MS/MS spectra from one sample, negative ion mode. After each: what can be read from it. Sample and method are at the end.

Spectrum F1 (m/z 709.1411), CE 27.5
125.0234:18 243.0306:7[C13H7O5-] 258.0167:10 259.0244:21[C13H7O6-] 269.0453:5[C15H9O5-] 271.0248:20 272.0320:17 273.0401:19[C14H9O6-] 285.0402:18[C15H9O6-] 297.0412:6[C16H9O6-] 301.0353:76[C15H9O7-] 302.0385:6 313.0356:10[C16H9O7-] 315.0509:9[C16H11O7-] 331.0458:54[C16H11O8-] 403.0677:9[C19H15O10-] 421.0776:100[C19H17O11-] 422.0804:9 437.0518:10[C22H13O10-] 539.0835:9[C26H19O13-] 557.0934:29[C26H21O14-] 709.1409:20[precursor]
Annotation?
Ion formula probably C34H29O17-.

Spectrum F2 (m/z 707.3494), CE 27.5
59.0125:18 71.0125:14 85.0284:3 87.0075:3 89.0232:12 97.0283:5 101.0233:10 111.0804:6 113.0233:5 119.0341:3 125.0233:3 169.1228:3 179.0555:4 197.1177:27[C11H17O3-] 211.1335:5[C12H19O3-] 235.0820:3 291.1966:15[C18H27O3-] 309.2070:100[C18H29O4-] 310.2105:10 397.1346:15[C15H25O12-] 415.1458:30[C15H27O13-] 416.1471:3
Annotation?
Ion formula probably C33H55O16-.

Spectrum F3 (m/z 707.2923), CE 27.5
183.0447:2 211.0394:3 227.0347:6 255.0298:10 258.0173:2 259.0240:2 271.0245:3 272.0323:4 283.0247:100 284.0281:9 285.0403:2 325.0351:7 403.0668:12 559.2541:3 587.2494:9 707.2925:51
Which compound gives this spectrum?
Formula candidates: C37H47N4O6S2- 0.28.

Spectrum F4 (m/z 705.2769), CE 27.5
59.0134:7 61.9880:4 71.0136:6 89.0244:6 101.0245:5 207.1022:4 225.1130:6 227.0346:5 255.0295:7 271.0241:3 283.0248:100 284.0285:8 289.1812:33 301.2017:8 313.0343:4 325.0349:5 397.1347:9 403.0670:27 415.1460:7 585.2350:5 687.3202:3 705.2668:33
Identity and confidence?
Fragments with one fitting formula: 101.0245 C4H5O3-, 89.0244 C3H5O3-, 71.0136 C3H3O2-. Formula candidates: C36H41N4O11- 0.12.

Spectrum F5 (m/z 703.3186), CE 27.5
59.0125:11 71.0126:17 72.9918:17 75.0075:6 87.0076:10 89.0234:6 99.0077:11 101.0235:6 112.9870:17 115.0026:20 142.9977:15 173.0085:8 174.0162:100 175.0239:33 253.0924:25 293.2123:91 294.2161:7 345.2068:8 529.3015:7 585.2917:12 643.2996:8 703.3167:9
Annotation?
Formula candidates: C34H47N4O12- 0.21.

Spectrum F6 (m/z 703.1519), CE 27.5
243.0295:3 258.0169:16 259.0245:16[C13H7O6-] 271.0248:14 272.0321:17[C14H8O6-•] 273.0402:5[C14H9O6-] 283.0248:5 285.0413:4 301.0352:100[C15H9O7-] 302.0385:8 313.0355:4 315.0503:2 331.0459:31[C16H11O8-] 332.0490:2 343.0444:2 403.0660:4 421.0774:30[C19H17O11-] 422.0832:4 583.1101:21[C28H23O14-] 584.1119:3 613.1181:3 703.1519:22[precursor]
What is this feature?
Ion C32H31O18-, likely [M-H]- of C32H32O18; structure open.

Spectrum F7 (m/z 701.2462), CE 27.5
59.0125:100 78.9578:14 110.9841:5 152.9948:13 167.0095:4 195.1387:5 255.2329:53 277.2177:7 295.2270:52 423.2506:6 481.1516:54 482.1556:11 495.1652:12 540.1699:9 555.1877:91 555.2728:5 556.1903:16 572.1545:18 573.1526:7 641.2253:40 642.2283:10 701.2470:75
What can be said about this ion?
Formula candidates: C34H39F2N4O8S- 0.54. If right, neutral C34H40F2N4O8S, [M-H]-. If C34H39F2N4O8S-: peaks explained: 641.2253 C32H35F2N4O6S-, 572.1545 C32H27FNO6S-, 555.2728 C30H39N2O8-, 540.1699 C28H30NO8S-, 277.2177 C18H29O2-, 255.2329 C16H31O2-, 195.1387 C12H19O2-.

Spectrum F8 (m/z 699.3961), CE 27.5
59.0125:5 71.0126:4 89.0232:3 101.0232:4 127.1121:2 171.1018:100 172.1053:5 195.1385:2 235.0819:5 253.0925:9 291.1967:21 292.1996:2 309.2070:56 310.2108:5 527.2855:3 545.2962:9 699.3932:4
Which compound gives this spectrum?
Ion C36H59O13-, likely [M-H]- of C36H60O13; structure open.

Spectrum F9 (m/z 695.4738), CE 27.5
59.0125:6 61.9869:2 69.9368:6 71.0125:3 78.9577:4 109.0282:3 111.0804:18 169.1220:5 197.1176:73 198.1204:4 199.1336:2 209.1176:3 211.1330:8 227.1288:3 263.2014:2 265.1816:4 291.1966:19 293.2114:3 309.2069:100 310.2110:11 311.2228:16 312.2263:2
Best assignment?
Formula candidates: C40H63N4O6- 0.10.

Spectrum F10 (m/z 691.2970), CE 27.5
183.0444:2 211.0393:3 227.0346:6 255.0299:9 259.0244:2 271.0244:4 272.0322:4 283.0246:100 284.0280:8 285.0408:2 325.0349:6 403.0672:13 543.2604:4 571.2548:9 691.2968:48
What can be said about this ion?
Formula candidates: C36H43N4O10- 0.09.

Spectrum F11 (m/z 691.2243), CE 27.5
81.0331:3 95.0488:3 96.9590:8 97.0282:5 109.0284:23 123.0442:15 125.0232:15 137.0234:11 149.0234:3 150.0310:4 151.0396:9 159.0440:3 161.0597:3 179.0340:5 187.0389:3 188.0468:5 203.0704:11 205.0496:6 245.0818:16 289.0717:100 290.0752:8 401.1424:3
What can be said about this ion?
Formula candidates: C34H35N4O12- 0.08.

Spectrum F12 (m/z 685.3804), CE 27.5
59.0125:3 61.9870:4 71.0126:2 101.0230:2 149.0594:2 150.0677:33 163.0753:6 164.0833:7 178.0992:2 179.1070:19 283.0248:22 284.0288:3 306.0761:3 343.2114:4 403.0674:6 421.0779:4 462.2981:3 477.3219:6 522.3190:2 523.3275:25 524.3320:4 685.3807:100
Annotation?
Formula candidates: C36H53N4O9- 0.15.

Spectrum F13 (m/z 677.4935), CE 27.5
81.0333:8[C3H3N3-•] 83.0490:19 108.0442:1 125.0711:1 207.1496:1 224.1763:3[C12H22N3O-] 225.1604:12[C12H21N2O2-] 242.1868:1 283.0247:4 309.2186:1 324.2656:1 333.2298:1 341.2918:1[C18H37N4O2-] 367.2711:1[C19H35N4O3-] 433.3175:1 450.3448:2[C24H44N5O3-] 451.3289:6[C24H43N4O4-] 452.3313:1 550.4340:1[C30H56N5O4-] 593.4408:1 659.4862:1[C36H63N6O5-] 677.4966:100[precursor]
Which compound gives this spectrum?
Ion formula probably C36H65N6O6-.

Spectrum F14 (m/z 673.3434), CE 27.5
59.0125:3 71.0125:3 83.0489:5 101.0232:2 163.1118:3 165.1276:2 171.1019:4 209.1177:100[C12H17O3-] 210.1210:7 211.1335:2 227.1285:16[C12H19O4-] 235.0816:2 253.0926:6[C9H17O8-]
Identity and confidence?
Likely the lipid MGDG 24:4;O4 (C33H54O14, [M-H]-).

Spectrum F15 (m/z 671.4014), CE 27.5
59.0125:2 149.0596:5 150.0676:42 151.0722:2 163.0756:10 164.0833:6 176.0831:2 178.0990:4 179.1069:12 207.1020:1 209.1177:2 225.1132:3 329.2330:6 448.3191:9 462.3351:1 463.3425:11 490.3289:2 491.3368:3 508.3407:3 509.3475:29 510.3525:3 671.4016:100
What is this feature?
Formula candidates: C36H55N4O8- 0.15.

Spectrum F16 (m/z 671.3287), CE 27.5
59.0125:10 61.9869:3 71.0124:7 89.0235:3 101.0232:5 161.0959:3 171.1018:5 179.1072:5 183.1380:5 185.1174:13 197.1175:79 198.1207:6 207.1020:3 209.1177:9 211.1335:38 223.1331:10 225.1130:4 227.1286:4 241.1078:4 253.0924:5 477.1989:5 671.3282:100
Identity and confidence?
Formula candidates: C34H47N4O10- 0.20.

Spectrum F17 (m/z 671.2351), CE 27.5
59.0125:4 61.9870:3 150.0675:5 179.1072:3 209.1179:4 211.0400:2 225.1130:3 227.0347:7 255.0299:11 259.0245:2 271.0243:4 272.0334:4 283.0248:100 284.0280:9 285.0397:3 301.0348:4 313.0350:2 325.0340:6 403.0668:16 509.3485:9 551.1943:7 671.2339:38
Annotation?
Formula candidates: C35H35N4O10- 0.13.

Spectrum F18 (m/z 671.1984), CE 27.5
59.0125:17 211.0389:2 223.1335:7[C13H19O3-] 227.0342:5 255.0297:7 267.1242:3 271.0258:3 272.0319:2 283.0247:100 284.0280:7 301.0348:4[C15H9O7-] 313.0354:3 325.0344:3 403.0668:36[C19H15O10-] 404.0712:4 421.0773:5[C19H17O11-] 509.3528:2 551.1576:2 671.1979:32[precursor]
Best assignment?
Ion C33H35O15-, likely [M-H]- of C33H36O15; structure open.

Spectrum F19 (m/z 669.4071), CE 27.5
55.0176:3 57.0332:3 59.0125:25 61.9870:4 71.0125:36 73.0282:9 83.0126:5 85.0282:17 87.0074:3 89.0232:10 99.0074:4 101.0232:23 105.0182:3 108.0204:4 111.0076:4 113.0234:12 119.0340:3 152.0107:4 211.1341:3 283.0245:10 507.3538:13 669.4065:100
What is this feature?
Fragments with one fitting formula: 108.0204 C4H2N3O-. Formula candidates: C33H57N4O10- 0.16.

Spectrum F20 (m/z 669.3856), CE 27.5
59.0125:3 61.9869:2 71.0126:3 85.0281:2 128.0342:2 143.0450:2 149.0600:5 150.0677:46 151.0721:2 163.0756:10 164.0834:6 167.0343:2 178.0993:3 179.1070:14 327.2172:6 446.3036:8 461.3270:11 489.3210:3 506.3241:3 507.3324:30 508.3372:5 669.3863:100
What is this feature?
Formula candidates: C36H53N4O8- 0.17.

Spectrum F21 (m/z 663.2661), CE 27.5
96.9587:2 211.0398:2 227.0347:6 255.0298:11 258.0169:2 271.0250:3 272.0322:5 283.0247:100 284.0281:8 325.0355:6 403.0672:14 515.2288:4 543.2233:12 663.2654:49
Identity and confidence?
Formula candidates: C34H39N4O10- 0.09.

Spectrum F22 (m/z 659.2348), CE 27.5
96.9589:9 211.0395:3 223.0611:2 227.0343:6[C13H7O4-] 255.0298:9 271.0252:3 272.0329:4 283.0247:100 284.0281:8 285.0398:2 325.0353:6[C17H9O7-] 403.0668:18[C19H15O10-] 511.1980:3 539.1926:9[C29H31O10-] 659.2341:33[precursor]
What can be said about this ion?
Ion formula probably C33H39O14-.

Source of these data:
Species named by the depositors: Bombax ceiba
Mass spectrometer: Q Exactive
Project: Reference metabolome of Bombax ceiba, several tissues, redundant spectra removed
